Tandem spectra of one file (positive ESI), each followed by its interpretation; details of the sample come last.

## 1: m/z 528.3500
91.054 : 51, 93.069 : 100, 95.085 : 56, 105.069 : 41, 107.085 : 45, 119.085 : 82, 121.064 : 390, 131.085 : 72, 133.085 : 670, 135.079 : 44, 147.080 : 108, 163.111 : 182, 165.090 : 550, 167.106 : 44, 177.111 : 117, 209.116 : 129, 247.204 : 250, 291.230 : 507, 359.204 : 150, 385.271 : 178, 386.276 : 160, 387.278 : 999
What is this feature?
By mass alone: 163.111 C11H15O+, 133.085 C6H13O3+, 131.085 C10H11+, 121.064 C8H9O+, 119.085 C9H11+, 95.085 C7H11+, 93.069 C7H9+, 91.054 C7H7+. Often a marker: 133.085 (polyethylene glycol unit); isomers are possible. No formula scored well. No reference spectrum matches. Observed at 15.3 min.

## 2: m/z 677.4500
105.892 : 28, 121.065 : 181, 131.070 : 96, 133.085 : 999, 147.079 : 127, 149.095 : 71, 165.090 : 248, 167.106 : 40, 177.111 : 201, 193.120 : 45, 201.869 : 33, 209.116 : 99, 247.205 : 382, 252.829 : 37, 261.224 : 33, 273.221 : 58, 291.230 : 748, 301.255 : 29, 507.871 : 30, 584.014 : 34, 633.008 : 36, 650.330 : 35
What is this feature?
By mass alone: 149.095 C10H13O+, 133.085 C6H13O3+, 131.070 C6H11O3+, 121.065 C8H9O+. Often a marker: 133.085 (polyethylene glycol unit); isomers are possible. No formula scored well. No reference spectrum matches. Observed at 15.3 min.

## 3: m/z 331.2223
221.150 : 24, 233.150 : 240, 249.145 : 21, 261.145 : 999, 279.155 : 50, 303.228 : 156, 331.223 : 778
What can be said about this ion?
Mass differences fit CO to 303.228. Candidate ion formulas, none certain: C19H32NaO3+ (score 0.47, explains 91%). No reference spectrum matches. Observed at 15.2 min.

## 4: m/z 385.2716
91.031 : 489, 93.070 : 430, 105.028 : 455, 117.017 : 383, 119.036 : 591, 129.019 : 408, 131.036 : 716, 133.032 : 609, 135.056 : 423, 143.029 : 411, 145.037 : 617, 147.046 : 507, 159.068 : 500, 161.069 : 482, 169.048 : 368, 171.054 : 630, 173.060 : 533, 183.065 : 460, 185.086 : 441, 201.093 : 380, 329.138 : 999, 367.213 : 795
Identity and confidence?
Best ion formula, uncertain: C25H37O3+. This scan alone may not settle the call. Much of the strong signal is not assigned to this ion. Observed at 15.3 min.

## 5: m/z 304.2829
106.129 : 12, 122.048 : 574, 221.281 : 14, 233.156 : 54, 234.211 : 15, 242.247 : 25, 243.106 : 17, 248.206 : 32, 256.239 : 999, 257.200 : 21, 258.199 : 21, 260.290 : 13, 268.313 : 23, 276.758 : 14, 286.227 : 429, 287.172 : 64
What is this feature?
Best ion formula, uncertain: C17H38NO3+. This scan alone may not settle the call. Observed at 14.9 min.

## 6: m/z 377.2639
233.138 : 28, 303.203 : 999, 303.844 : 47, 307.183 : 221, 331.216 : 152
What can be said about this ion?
Best ion formula, uncertain: C21H38NaO4+. This scan alone may not settle the call. Much of the strong signal is not assigned to this ion. Observed at 15.0 min.

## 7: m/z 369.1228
91.054 : 45 C7H7+, 107.049 : 13 C7H7O+, 109.064 : 18 C7H9O+, 119.085 : 12 C9H11+, 153.069 : 15 C12H9+, 165.069 : 64 C13H9+, 166.077 : 208 C13H10+•, 179.085 : 26 C14H11+ (C7H11O4P lost), 181.100 : 78 C14H13+ (C7H9O4P lost), 189.030 : 31 C7H10O4P+ (C14H12 lost), 199.111 : 25 C14H15O+ (C7H7O3P lost), 243.056 : 44, 256.124 : 70 C20H16+•, 261.066 : 235 C14H14O3P+ (C7H8O lost), 261.143 : 16, 271.126 : 14, 279.077 : 74 C14H16O4P+ (C7H6 lost), 298.124 : 11, 299.118 : 39, 331.222 : 15, 351.113 : 16 C21H20O3P+ (H2O lost), 369.123 : 999 precursor
Identity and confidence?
Likely formula C21H21O4P ([M+H]+, ion C21H22O4P+). Likely class: Organic phosphoric acids and derivatives. Observed at 15.7 min.
Structure candidates for C21H21O4P [M+H]+, most likely first: Tri-o-tolyl phosphate, Cc1ccccc1OP(=O)(Oc1ccccc1C)Oc1ccccc1C: 21%; Tris(4-methylphenyl) phosphate, Cc1ccc(OP(=O)(Oc2ccc(C)cc2)Oc2ccc(C)cc2)cc1: 15%; Tri-m-Tolyl Phosphate, Cc1cccc(OP(=O)(Oc2cccc(C)c2)Oc2cccc(C)c2)c1: 11%; Cc1ccc(OP(=O)(Oc2cccc(C)c2)Oc2cccc(C)c2)cc1: 3%; not listed: 50%

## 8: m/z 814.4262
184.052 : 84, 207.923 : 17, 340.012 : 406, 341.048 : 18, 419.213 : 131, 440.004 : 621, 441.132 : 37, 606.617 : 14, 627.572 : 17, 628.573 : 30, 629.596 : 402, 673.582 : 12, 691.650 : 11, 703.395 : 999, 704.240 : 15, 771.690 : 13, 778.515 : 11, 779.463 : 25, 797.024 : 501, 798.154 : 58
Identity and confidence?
Ion formula C51H60NO8+; adduct and structure open. This scan alone may not settle the call. Observed at 15.4 min.

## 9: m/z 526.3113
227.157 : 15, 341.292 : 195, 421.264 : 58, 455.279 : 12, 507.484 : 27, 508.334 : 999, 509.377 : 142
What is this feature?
Best ion formula, uncertain: C24H49NO9P+. Much of the strong signal is not assigned to this ion. Observed at 14.9 min.

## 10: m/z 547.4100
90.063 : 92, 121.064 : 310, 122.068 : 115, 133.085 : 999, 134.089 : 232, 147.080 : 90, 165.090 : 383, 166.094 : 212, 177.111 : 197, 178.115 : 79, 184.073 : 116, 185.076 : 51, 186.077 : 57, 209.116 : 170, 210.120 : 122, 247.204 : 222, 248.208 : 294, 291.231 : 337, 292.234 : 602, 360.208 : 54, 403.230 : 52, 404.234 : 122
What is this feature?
By mass alone: 133.085 C6H13O3+, 121.064 C8H9O+. Often a marker: 133.085 (polyethylene glycol unit); isomers are possible. No formula scored well. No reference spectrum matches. Observed at 15.2 min.

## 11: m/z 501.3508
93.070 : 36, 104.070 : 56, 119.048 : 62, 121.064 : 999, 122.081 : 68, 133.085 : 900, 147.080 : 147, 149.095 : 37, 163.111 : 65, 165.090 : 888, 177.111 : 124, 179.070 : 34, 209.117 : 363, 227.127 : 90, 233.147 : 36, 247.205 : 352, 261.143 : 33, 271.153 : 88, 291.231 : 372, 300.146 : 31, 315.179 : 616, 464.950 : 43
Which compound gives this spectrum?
Candidate ion formulas, none certain: C26H49N2O7+ (score 0.62, explains 93%). Assuming C26H49N2O7+: fragment formulas: 315.179 C16H27O6+, 291.231 C19H31O2+, 271.153 C14H23O5+, 247.205 C17H27O+, 227.127 C12H19O4+, 209.117 C12H17O3+, 165.090 C10H13O2+, 163.111 C11H15O+, 147.080 C10H11O+, 122.081 C4H12NO3+, 121.064 C8H9O+, 119.048 C8H7O+, 104.070 C4H10NO2+. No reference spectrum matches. Observed at 15.2 min.

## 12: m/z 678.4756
121.064 : 196 C8H9O+, 131.069 : 74 C6H11O3+, 133.085 : 999 C6H13O3+, 134.098 : 32, 135.079 : 96 C9H11O+, 147.079 : 148 C10H11O+, 149.095 : 96 C10H13O+, 163.110 : 59 C11H15O+, 165.090 : 257 C10H13O2+, 167.106 : 28, 175.095 : 30, 177.111 : 220 C8H17O4+, 191.106 : 71 C12H15O2+, 193.121 : 39, 209.116 : 68 C12H17O3+, 211.131 : 27, 247.204 : 419 C17H27O+, 273.220 : 65 C19H29O+, 289.251 : 28, 291.230 : 695 C19H31O2+, 292.234 : 36, 325.179 : 30
What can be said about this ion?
Tentatively CCCCCCCCCc1ccc(OCCOCCOCCOCCOCCOCCOCCOCCOCCOCCO)cc1 or a related isomer (C35H64O11, [M+NH4]+). Likely class: Phenol ethers. Observed at 15.3 min.
Structure candidates for C35H64O11 [M+NH4]+, most likely first: CCCCCCCCCc1ccc(OCCOCCOCCOCCOCCOCCOCCOCCOCCOCCO)cc1: 34%; CC(C)CC(C)CC(C)c1ccc(OCCOCCOCCOCCOCCOCCOCCOCCOCCOCCO)cc1: 6%; CCC(C)CCC(CC)c1ccc(OCCOCCOCCOCCOCCOCCOCCOCCOCCOCCO)cc1: 6%; CCCCCCC(C)(C)c1ccc(OCCOCCOCCOCCOCCOCCOCCOCCOCCOCCO)cc1: 4%; CC(C)CCCCCCc1ccc(OCCOCCOCCOCCOCCOCCOCCOCCOCCOCCO)cc1: 3%; not listed: 47%

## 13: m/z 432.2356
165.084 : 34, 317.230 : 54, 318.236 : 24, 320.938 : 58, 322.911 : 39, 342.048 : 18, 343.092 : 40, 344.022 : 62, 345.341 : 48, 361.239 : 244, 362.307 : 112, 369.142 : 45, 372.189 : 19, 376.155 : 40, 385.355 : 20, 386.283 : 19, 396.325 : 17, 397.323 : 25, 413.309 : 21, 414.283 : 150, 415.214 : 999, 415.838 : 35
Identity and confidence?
Best ion formula, uncertain: C24H34NO6+. This scan alone may not settle the call. Observed at 14.9 min.

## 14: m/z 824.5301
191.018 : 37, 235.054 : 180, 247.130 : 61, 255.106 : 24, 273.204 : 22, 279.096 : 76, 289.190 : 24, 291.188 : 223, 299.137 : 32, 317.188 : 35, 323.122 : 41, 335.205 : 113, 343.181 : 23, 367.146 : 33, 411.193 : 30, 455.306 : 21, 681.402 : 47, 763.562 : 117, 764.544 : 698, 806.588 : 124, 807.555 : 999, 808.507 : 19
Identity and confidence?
Ion formula C41H78NO15+; adduct and structure open. This scan alone may not settle the call. Much of the strong signal is not assigned to this ion. Observed at 15.0 min.

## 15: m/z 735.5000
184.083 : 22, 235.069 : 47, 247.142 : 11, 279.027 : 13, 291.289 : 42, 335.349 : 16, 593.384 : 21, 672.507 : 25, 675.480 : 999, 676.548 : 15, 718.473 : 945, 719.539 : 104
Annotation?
Mass differences fit NH3 to 718.473, C2H4O2 to 675.480. No formula scored well. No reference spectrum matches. Observed at 15.5 min.

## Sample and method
Organism or sample type: Homo sapiens
Instrument: LTQ Orbitrap Velos
Preparation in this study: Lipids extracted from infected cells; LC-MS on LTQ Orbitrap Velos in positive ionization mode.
Time: 48 h post-infection
Material: cells
Method: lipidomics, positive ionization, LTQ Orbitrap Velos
Dose: MOI 5
Treatment: mock infection
Strain: 2B4
Study: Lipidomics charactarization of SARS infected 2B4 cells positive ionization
Tags: proteomics
